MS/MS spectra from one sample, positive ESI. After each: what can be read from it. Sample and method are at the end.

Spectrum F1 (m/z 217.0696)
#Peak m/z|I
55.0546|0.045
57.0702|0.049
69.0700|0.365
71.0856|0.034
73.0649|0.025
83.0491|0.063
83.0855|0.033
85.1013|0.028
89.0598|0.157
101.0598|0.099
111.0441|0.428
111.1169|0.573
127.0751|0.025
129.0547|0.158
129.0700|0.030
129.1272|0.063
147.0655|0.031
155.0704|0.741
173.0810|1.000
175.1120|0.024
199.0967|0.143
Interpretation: Losses from the precursor: CO2 to 173.0810. Small ions: 173.0810 C8H13O4+, 155.0704 C8H11O3+, 129.0547 C6H9O3+, 111.0441 C6H7O2+, 101.0598 C5H9O2+, 89.0598 C4H9O2+, 83.0491 C5H7O+, 69.0700 C5H9+. Commonly read as 89.0598 (polyethylene glycol unit), though other structures fit. No confident formula. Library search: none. Eluted at 8.5 min.

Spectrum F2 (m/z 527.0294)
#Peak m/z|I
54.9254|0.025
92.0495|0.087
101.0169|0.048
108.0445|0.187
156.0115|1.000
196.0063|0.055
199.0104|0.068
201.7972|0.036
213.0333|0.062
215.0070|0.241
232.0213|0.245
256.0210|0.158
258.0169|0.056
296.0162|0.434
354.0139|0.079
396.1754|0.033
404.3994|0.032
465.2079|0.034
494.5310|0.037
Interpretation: Small ions: 108.0445 C6H6NO+, 92.0495 C6H6N+. No confident formula. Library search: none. Eluted at 8.3 min.

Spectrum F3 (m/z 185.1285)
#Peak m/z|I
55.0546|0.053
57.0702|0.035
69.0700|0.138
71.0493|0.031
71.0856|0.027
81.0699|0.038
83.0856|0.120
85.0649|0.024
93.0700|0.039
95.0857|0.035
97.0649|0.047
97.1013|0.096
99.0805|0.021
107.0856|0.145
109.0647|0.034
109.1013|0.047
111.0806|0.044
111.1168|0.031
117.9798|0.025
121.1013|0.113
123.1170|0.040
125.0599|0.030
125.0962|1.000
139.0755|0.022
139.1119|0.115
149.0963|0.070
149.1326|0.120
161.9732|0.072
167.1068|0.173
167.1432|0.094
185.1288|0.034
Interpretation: Likely formula C9H16N2O2 ([M+H]+, ion C9H17N2O2+). Eluted at 8.3 min.
Annotated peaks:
  55.0546 = C4H7+
  69.0700 = C5H9+
  83.0856 = C6H11+
  97.0649 = C6H9O+
  97.1013 = C7H13+
  107.0856 = C8H11+
  109.1013 = C8H13+
  111.0806 = C7H11O+
  125.0962 = C8H13O+
  185.1288 = precursor

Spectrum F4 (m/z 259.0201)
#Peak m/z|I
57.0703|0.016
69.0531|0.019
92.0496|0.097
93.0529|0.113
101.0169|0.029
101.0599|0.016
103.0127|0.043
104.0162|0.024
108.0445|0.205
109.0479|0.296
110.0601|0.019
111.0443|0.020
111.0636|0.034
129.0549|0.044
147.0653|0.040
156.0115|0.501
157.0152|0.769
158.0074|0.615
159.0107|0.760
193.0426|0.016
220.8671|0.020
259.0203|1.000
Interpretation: Small ions: 147.0653 C6H11O4+. No confident formula. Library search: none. Eluted at 8.2 min.

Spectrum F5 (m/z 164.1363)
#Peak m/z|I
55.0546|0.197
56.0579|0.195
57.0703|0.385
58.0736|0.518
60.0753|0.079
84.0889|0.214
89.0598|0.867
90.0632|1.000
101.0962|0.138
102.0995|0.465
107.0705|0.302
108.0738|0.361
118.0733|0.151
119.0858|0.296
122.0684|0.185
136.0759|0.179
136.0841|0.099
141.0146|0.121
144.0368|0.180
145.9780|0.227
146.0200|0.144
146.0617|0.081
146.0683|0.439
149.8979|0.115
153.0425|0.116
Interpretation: Losses from the precursor: C4H8 to 108.0738. No confident formula. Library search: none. Eluted at 8.4 min.

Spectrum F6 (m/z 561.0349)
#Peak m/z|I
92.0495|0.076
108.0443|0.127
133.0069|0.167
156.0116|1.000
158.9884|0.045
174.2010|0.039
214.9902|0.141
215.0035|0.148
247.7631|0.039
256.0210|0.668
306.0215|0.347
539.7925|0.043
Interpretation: Small ions: 108.0443 C6H6NO+, 92.0495 C6H6N+. No confident formula. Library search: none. Eluted at 8.3 min.

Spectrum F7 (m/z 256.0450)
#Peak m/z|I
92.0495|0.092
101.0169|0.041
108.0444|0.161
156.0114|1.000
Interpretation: Small ions: 108.0444 C6H6NO+, 92.0495 C6H6N+. No confident formula. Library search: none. Eluted at 8.4 min.

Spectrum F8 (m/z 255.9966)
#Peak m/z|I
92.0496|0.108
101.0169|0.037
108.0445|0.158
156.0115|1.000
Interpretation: No confident formula. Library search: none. Eluted at 8.4 min.

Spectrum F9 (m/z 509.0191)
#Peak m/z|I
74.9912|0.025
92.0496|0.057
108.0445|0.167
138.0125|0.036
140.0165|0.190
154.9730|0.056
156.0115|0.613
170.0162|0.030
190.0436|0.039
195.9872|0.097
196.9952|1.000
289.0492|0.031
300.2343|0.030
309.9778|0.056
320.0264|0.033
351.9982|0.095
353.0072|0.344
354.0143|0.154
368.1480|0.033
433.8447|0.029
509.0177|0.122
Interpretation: Small ions: 108.0445 C6H6NO+, 92.0496 C6H6N+. No confident formula. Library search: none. Eluted at 8.2 min.

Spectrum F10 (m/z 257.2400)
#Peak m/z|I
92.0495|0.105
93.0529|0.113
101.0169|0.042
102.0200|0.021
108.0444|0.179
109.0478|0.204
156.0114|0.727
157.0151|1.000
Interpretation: No confident formula. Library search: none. Eluted at 8.4 min.

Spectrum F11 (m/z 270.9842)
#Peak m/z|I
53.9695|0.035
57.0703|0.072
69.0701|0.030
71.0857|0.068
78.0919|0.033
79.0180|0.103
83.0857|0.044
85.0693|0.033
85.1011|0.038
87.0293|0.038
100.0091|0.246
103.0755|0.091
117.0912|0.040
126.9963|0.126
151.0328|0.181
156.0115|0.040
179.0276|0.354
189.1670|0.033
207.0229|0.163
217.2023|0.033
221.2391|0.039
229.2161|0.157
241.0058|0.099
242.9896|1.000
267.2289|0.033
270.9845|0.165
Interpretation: Best ion formula, uncertain: C9H7N2O4S2+. Eluted at 8.2 min.
Annotated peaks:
  79.0180 = C5H3O+
  126.9963 = C4H3N2OS+
  151.0328 = C7H7N2S+
  179.0276 = C8H7N2OS+
  207.0229 = C9H7N2O2S+
  242.9896 = C8H7N2O3S2+
  270.9845 = precursor

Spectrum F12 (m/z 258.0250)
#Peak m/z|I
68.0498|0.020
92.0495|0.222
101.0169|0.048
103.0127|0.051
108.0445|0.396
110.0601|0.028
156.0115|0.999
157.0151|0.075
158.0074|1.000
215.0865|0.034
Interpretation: No confident formula. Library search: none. Eluted at 8.2 min.

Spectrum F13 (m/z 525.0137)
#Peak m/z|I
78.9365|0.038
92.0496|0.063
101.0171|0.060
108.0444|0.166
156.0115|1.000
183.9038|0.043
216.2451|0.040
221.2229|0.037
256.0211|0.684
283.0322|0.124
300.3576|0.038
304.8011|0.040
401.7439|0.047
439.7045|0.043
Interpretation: Small ions: 108.0444 C6H6NO+, 92.0496 C6H6N+. No confident formula. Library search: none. Eluted at 8.3 min.

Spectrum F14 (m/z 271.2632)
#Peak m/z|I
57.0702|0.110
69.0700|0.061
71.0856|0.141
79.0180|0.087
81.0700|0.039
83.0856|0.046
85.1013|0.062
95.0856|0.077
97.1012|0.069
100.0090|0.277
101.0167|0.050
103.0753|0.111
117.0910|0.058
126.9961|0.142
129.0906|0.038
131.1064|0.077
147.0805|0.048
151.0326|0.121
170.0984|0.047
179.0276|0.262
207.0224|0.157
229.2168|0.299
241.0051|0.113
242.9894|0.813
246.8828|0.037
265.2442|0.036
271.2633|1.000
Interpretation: Likely formula C17H34O2 ([M+H]+, ion C17H35O2+). Eluted at 8.4 min.

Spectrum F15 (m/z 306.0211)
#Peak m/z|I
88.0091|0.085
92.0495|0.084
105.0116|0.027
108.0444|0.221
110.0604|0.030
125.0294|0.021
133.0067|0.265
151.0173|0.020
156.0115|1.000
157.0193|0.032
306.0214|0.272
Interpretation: Candidate ion formulas, none certain: C9H12N3O5S2+, score 0.77. If right, neutral C9H11N3O5S2, [M+H]+. Assuming C9H12N3O5S2+: assigned ions: 156.0115 C6H6NO2S+, 133.0067 C3H5N2O2S+, 108.0444 C6H6NO+, 92.0495 C6H6N+. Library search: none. Eluted at 8.5 min.

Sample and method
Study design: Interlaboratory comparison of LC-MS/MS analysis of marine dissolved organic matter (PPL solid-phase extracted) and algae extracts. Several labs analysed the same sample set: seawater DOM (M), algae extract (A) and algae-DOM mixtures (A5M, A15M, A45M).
Sample metadata: method: laboratory 24; run type: pooled QC
Project: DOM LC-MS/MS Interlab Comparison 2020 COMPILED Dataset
